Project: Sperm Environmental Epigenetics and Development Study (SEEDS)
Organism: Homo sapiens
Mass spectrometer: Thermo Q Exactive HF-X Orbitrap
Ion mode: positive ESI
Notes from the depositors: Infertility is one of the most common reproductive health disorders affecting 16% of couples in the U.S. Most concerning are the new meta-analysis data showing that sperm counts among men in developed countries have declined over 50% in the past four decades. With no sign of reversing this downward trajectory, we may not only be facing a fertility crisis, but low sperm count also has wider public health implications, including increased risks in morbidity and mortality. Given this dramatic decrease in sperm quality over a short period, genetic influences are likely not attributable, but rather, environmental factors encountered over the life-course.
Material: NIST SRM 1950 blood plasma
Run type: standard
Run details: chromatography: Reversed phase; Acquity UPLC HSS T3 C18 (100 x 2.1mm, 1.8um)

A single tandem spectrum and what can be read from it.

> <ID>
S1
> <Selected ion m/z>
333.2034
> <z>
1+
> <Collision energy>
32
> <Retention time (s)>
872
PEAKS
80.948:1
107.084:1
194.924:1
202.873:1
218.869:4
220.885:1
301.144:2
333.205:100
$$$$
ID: Best ion formula, uncertain: C18H30NaO4+. This ion alone may not settle the call.
